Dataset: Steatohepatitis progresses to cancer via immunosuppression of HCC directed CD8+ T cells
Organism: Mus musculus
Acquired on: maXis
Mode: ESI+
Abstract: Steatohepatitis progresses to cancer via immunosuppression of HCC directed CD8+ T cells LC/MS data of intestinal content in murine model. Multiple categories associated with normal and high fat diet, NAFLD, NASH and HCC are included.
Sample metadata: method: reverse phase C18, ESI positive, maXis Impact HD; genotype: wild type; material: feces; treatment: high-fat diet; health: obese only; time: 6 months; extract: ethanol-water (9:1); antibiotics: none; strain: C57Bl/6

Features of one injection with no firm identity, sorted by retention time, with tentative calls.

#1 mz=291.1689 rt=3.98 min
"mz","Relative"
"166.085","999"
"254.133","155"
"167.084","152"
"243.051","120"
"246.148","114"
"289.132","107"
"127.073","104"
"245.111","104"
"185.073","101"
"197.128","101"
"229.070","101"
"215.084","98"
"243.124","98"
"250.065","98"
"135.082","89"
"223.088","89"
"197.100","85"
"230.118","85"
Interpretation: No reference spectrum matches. Ranked ion formulas (unconfirmed): C16H23N2O3+ (37% of fragment height). Neutral losses: CH3NO to 246.148.

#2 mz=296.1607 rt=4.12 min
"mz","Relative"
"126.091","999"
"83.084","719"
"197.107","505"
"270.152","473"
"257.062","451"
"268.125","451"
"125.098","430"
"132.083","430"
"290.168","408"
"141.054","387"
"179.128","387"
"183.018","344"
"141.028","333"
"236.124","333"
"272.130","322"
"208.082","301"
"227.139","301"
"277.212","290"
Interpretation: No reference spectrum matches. Formula: undetermined. Small ions: 83.084 C6H11+.

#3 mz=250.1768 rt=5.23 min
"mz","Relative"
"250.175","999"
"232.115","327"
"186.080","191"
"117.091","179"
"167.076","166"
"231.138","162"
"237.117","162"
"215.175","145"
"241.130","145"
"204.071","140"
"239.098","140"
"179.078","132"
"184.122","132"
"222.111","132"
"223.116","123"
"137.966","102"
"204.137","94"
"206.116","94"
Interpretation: Ion formula probably C13H25NNaO2+. This ion alone may not settle the call.

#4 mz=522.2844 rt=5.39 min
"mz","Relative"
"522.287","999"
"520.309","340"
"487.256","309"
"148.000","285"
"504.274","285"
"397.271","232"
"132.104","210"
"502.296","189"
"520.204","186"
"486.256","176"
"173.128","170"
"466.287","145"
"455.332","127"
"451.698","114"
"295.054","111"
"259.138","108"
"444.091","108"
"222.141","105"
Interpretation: Ion formula probably C26H45NNaO6S+.

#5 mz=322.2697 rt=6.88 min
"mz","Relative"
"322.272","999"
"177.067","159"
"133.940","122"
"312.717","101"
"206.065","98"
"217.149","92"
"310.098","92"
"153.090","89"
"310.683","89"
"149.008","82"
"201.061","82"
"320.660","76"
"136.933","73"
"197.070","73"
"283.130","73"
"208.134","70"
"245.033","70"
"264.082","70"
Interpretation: The ion is C18H37NNaO2+. This ion alone may not settle the call.

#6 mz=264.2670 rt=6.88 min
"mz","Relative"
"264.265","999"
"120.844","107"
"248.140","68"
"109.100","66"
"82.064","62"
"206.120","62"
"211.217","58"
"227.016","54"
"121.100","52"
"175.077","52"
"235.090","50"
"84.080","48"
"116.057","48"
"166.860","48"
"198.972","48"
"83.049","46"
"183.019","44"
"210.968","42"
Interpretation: Ion formula probably C18H34N+. This ion alone may not settle the call.

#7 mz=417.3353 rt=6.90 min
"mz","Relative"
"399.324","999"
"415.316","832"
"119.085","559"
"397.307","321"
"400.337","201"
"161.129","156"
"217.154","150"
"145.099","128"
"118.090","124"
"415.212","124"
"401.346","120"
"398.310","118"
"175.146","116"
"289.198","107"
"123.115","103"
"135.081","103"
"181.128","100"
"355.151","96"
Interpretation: The ion is C27H45O3+.

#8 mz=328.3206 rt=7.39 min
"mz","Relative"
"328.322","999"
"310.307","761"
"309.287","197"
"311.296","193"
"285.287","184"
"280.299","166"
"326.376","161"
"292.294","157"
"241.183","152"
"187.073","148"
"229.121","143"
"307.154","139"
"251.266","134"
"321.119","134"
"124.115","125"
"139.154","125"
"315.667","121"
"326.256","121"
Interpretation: The ion is C20H42NO2+. Much of the strong signal is not assigned to this ion.

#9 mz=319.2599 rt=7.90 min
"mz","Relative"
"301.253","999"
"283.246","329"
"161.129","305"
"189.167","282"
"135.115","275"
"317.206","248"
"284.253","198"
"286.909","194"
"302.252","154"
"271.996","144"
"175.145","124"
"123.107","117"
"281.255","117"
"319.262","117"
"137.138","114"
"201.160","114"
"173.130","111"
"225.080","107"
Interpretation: The ion is C19H36NaO2+. This ion alone may not settle the call.

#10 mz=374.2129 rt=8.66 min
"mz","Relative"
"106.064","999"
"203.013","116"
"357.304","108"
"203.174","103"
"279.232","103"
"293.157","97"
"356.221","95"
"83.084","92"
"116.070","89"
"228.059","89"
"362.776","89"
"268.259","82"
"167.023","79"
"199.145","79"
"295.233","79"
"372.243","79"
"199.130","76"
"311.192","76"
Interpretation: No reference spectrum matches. Formula: undetermined. Small ions: 116.070 C5H10NO2+, 83.084 C6H11+.

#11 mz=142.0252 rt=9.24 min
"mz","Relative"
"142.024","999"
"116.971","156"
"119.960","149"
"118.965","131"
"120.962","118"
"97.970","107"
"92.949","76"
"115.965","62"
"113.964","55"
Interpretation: Ion formula probably C2H9NO4P+.

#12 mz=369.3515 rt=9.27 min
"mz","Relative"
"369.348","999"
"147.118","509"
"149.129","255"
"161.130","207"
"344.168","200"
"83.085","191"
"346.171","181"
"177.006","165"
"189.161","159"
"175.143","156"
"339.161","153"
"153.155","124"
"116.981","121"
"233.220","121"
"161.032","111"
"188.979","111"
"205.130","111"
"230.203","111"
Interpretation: Ion formula probably C27H45+. A better scan would help confirm this. Much of the strong signal is not assigned to this ion.

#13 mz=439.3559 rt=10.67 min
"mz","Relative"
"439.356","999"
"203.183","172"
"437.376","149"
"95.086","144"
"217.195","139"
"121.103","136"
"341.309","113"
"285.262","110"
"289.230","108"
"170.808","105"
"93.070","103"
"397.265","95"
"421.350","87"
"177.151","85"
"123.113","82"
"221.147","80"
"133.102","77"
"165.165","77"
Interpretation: Ion formula probably C30H47O2+.

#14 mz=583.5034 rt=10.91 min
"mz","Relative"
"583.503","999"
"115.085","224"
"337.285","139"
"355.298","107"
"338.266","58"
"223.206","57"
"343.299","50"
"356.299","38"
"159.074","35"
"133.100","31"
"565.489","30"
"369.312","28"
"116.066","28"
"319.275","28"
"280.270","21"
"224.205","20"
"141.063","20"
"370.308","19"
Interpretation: [M+H]+ of C34H66N2O5; a weak lead is 5-amino-2-(8-tridecanoyloxyhexadecanoylamino)pentanoic acid, CCCCCCCCCCCCC(=O)OC(CCCCCCCC)CCCCCCC(=O)NC(CCCN)C(=O)O or something close to it. Class: Carboxylic acids and derivatives. Confidence 0.51.
Annotated peaks: 583.503 C34H67N2O5+ (precursor); 565.489 C34H65N2O4+ (loss of H2O); 369.312 C21H41N2O3+; 338.266 C20H36NO3+; 337.285 C20H37N2O2+; 319.275 C20H35N2O+; 223.206 C15H27O+; 159.074 C6H11N2O3+; 133.100 C10H13+; 115.085 C5H11N2O+
Chance of each structure for C34H66N2O5 [M+H]+: 5-amino-2-(8-tridecanoyloxyhexadecanoylamino)pentanoic acid, CCCCCCCCCCCCC(=O)OC(CCCCCCCC)CCCCCCC(=O)NC(CCCN)C(=O)O 21%; NAOrn 14:0/15:0, CCCCCCCCCCCCCC(=O)OC(CCCCCCC)CCCCCCC(=O)NC(CCCN)C(=O)O 20%; 5-amino-2-(9-undecanoyloxyoctadecanoylamino)pentanoic acid, CCCCCCCCCCC(=O)OC(CCCCCCCCC)CCCCCCCC(=O)NC(CCCN)C(=O)O 5%; 5-amino-2-(9-decanoyloxynonadecanoylamino)pentanoic acid, CCCCCCCCCCC(CCCCCCCC(=O)NC(CCCN)C(=O)O)OC(=O)CCCCCCCCC 3%; 5-amino-2-(7-hexadecanoyloxytridecanoylamino)pentanoic acid, CCCCCCCCCCCCCCCC(=O)OC(CCCCCC)CCCCCC(=O)NC(CCCN)C(=O)O 3%; none of these 48%

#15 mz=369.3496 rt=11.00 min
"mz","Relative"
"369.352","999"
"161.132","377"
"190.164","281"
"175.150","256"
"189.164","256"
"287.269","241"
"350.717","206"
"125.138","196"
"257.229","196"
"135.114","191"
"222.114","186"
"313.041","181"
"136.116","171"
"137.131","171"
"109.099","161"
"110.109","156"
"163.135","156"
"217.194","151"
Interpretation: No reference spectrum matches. Formula: undetermined. Small ions: 161.132 C12H17+.

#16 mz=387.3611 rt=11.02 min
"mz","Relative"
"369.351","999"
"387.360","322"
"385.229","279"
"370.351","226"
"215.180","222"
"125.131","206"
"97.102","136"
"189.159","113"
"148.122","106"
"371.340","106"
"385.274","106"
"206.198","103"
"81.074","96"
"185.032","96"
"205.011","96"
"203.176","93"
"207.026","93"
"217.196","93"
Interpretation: Ion formula probably C27H47O+. Class: Steroids and steroid derivatives. Confidence 0.86.
Annotated peaks: 387.360 C27H47O+ (precursor); 369.351 C27H45+ (loss of H2O); 215.180 C16H23+; 125.131 C9H17+
Chance of each structure for C27H46O [M+H]+: 5alpha-cholest-7-en-3beta-ol, CC(C)CCCC(C)C1CCC2C3=CCC4CC(O)CCC4(C)C3CCC21C 11%; CC(C)CCCC(C)C1CCC2C3CC(O)C45CC4CCC5(C)C3CCC12C 8%; zymostenol, CC(C)CCCC(C)C1CCC2C3=C(CCC21C)C1(C)CCC(O)CC1CC3 6%; none of these 75%

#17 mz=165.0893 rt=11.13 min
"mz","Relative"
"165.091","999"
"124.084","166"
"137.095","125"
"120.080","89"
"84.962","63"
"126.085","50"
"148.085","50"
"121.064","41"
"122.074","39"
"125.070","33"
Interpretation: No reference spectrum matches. Formula: undetermined. Neutral losses: CO to 137.095. Small ions: 120.080 C8H10N+. Commonly read as 120.080 (phenylalanine immonium), though other structures fit.

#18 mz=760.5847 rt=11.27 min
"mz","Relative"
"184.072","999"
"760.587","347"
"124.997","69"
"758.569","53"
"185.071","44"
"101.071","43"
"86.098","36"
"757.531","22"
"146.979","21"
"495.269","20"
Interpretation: Likely formula C42H82NO8P ([M+H]+, ion C42H83NO8P+). Class: Glycerophospholipids. A better scan would help confirm this. Confidence 0.87.
Annotated peaks: 760.587 C42H83NO8P+ (precursor); 184.072 C5H15NO4P+

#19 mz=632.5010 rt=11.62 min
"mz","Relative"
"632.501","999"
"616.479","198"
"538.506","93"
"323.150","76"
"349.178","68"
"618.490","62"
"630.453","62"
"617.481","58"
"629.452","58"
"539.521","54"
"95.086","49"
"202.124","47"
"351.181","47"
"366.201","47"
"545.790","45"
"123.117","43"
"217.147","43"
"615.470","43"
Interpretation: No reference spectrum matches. Formula: undetermined. Neutral losses: NH3 to 615.470. Small ions: 123.117 C9H15+, 95.086 C7H11+.

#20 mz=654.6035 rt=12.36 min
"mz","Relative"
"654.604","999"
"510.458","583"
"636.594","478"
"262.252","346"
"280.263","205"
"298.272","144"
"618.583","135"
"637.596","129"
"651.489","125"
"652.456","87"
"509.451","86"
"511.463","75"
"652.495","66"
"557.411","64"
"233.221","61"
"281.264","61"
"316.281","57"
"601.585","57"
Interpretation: Likely formula C40H79NO5 ([M+H]+, ion C40H80NO5+). Confidence 0.94.
Annotated peaks: 654.604 C40H80NO5+ (precursor); 636.594 C40H78NO4+ (loss of H2O); 618.583 C40H76NO3+ (loss of 2 H2O); 509.451 C32H61O4+; 316.281 C18H38NO3+; 298.272 C18H36NO2+; 280.263 C18H34NO+; 262.252 C18H32N+

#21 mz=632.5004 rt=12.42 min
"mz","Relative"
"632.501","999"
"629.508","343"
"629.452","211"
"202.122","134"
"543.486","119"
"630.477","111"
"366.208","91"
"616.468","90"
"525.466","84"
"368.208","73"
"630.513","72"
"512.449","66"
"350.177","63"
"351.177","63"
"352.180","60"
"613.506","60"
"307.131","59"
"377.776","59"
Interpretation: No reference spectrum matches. Formula: undetermined.

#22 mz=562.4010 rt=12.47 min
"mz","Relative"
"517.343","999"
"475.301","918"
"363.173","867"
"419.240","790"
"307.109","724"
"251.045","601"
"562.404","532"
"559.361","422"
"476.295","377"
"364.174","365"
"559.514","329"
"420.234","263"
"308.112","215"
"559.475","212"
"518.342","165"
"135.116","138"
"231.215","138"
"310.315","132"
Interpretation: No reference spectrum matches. Formula: undetermined. Neutral losses: C2H7N to 517.343.

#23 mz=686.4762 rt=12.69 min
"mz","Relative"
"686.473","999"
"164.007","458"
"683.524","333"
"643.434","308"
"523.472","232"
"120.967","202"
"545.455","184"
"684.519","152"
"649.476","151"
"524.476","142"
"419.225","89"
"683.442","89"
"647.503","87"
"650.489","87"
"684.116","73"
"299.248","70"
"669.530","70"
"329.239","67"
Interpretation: Tentatively the lipid PE 30:0 (C35H70NO8P, [M+Na]+). This ion alone may not settle the call. Confidence 0.58.
Annotated peaks: 686.473 C35H70NNaO8P+ (precursor); 649.476 C35H70O8P+ (loss of NNa); 523.472 C33H63O4+; 164.007 C2H8NNaO4P+; 120.967 C2H2O4P+

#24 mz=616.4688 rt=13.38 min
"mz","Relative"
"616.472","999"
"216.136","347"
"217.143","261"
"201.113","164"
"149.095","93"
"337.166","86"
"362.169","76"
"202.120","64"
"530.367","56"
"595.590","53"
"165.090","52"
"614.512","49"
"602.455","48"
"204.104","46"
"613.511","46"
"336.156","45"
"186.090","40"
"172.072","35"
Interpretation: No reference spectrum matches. Ranked ion formulas (unconfirmed): C34H67NO6P+ (84% of fragment height).

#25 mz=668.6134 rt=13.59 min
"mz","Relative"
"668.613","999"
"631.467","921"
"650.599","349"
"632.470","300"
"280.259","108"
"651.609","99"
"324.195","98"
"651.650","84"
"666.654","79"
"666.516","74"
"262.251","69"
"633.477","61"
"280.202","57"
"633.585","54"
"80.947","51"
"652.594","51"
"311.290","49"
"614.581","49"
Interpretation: Ion formula probably C41H82NO5+. A better scan would help confirm this.
